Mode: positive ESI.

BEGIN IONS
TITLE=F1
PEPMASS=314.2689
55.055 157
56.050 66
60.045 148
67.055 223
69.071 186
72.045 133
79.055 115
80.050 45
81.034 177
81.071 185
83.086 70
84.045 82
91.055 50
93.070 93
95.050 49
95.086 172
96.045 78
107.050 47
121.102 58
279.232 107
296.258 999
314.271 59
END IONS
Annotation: Ion C18H36NO3+, likely [M+H]+ of C18H35NO3; structure open. Estimated probability 0.81. Collision energy 27.5.
Peak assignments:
- 314.271 = C18H36NO3+ precursor
- 296.258 = C18H34NO2+ (loss of H2O)
- 279.232 = C18H31O2+ (loss of H2O + NH3)
- 121.102 = C9H13+ (loss of C9H23NO3)
- 107.050 = C7H7O+
- 96.045 = C5H6NO+
- 95.086 = C7H11+
- 95.050 = C6H7O+
- 93.070 = C7H9+
- 91.055 = C7H7+
- 84.045 = C4H6NO+
- 83.086 = C6H11+
- 81.071 = C6H9+
- 81.034 = C5H5O+
- 80.050 = C5H6N+
- 79.055 = C6H7+
- 72.045 = C3H6NO+
- 69.071 = C5H9+
- 67.055 = C5H7+
- 60.045 = C2H6NO+
- 56.050 = C3H6N+
- 55.055 = C4H7+

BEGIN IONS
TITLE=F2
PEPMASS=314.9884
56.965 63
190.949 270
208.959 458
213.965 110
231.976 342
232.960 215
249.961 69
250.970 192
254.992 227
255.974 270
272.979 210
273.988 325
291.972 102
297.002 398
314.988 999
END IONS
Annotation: Reads as inorganic or metal-containing ion. Estimated probability 0.65. Collision energy 27.5.

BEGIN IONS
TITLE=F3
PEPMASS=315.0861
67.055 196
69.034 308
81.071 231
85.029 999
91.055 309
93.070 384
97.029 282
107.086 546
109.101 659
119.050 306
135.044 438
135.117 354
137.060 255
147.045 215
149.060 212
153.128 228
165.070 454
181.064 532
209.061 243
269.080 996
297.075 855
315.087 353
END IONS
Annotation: Ion C17H15O6+, likely [M+H]+ of C17H14O6; structure open. Estimated probability 0.84. Collision energy 27.5.
Peak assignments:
- 315.087 = C17H15O6+ precursor
- 297.075 = C17H13O5+ (loss of H2O)
- 209.061 = C14H9O2+ (loss of C3H6O4)
- 181.064 = C13H9O+ (loss of C4H6O5)
- 165.070 = C13H9+ (loss of C4H6O6)
- 149.060 = C9H9O2+ (loss of C8H6O4)
- 147.045 = C9H7O2+ (loss of C8H8O4)
- 137.060 = C8H9O2+ (loss of C9H6O4)
- 135.044 = C8H7O2+ (loss of C9H8O4)
- 119.050 = C8H7O+ (loss of C9H8O5)
- 97.029 = C5H5O2+
- 93.070 = C7H9+
- 91.055 = C7H7+
- 85.029 = C4H5O2+
- 81.071 = C6H9+
- 69.034 = C4H5O+
- 67.055 = C5H7+

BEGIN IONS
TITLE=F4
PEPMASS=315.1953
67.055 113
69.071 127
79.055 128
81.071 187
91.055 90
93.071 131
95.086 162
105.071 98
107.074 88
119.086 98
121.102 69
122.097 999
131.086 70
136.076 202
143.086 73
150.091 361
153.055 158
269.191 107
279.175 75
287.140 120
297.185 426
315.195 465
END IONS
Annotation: Ion formula C20H27O3+; adduct and structure open. Collision energy 27.5.

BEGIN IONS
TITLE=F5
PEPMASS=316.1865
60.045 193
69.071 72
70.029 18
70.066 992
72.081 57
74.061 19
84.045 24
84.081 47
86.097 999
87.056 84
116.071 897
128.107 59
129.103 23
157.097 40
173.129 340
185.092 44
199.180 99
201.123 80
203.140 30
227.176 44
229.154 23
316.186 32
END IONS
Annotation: Tentatively Ser-Leu-Pro, CC(C)CC(NC(=O)C(N)CO)C(=O)N1CCCC1C(=O)O or a related isomer (C14H25N3O5, [M+H]+). Class: Carboxylic acids and derivatives. Estimated probability 0.52. Collision energy 27.5.
Peak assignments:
- 316.186 = C14H26N3O5+ precursor
- 227.176 = C12H23N2O2+ (loss of C2H3NO3)
- 201.123 = C9H17N2O3+ (loss of C5H9NO2)
- 199.180 = C11H23N2O+ (loss of C3H3NO4)
- 185.092 = C8H13N2O3+ (loss of C6H13NO2)
- 173.129 = C8H17N2O2+ (loss of C6H9NO3)
- 157.097 = C7H13N2O2+ (loss of C7H13NO3)
- 128.107 = C7H14NO+ (loss of C7H12N2O4)
- 116.071 = C5H10NO2+
- 87.056 = C3H7N2O+
- 86.097 = C5H12N+
- 84.081 = C5H10N+
- 72.081 = C4H10N+
- 70.066 = C4H8N+
- 69.071 = C5H9+
- 60.045 = C2H6NO+
Possible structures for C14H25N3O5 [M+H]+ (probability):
- Ser-Ile-Pro, CCC(C)C(NC(=O)C(N)CO)C(=O)N1CCCC1C(=O)O, p=17%
- Ser-Leu-Pro, CC(C)CC(NC(=O)C(N)CO)C(=O)N1CCCC1C(=O)O, p=5%
- Ile-Ser-Pro, CCC(C)C(N)C(=O)NC(CO)C(=O)N1CCCC1C(=O)O, p=5%
- something else, p=73%

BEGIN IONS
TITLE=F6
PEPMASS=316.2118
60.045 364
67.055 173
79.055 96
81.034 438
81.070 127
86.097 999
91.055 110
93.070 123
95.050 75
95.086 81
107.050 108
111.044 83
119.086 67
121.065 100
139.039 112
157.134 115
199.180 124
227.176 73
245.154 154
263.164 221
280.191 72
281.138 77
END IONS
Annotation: Ion C16H30NO5+, likely [M+H]+ of C16H29NO5; structure open. Estimated probability 0.72. Collision energy 27.5.
Peak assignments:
- 280.191 = C16H26NO3+ (loss of 2 H2O)
- 263.164 = C16H23O3+ (loss of 2 H2O + NH3)
- 245.154 = C16H21O2+ (loss of H9NO3)
- 139.039 = C7H7O3+ (loss of C9H23NO2)
- 121.065 = C8H9O+ (loss of C8H21NO4)
- 119.086 = C9H11+ (loss of C7H19NO5)
- 111.044 = C6H7O2+
- 107.050 = C7H7O+
- 95.086 = C7H11+
- 95.050 = C6H7O+
- 93.070 = C7H9+
- 91.055 = C7H7+
- 86.097 = C5H12N+
- 81.070 = C6H9+
- 81.034 = C5H5O+
- 79.055 = C6H7+
- 67.055 = C5H7+
- 60.045 = C2H6NO+

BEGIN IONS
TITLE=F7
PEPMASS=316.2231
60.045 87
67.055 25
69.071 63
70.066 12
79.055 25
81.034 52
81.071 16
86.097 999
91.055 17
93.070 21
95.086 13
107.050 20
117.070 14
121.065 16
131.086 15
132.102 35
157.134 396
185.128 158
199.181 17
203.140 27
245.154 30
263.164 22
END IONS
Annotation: Ion C15H30N3O4+, likely [M+H]+ of C15H29N3O4; structure open. Estimated probability 0.78. Collision energy 27.5.
Peak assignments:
- 185.128 = C9H17N2O2+ (loss of C6H13NO2)
- 157.134 = C8H17N2O+ (loss of C7H13NO3)
- 86.097 = C5H12N+
- 81.034 = C5H5O+
- 69.071 = C5H9+
- 60.045 = C2H6NO+

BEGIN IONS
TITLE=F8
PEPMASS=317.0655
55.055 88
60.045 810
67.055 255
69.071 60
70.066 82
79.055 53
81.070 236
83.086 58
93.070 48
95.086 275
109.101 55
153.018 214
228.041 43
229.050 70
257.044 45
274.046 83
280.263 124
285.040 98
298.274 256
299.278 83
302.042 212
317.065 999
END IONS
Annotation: Losses from the precursor: CH4O to 285.040. Fragments with one fitting formula: 109.101 C8H13+, 95.086 C7H11+, 93.070 C7H9+, 83.086 C6H11+, 81.070 C6H9+, 79.055 C6H7+, 70.066 C4H8N+. Collision energy 27.5.

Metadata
Study organism: Ginkgo biloba
Acquired on: Q Exactive
Data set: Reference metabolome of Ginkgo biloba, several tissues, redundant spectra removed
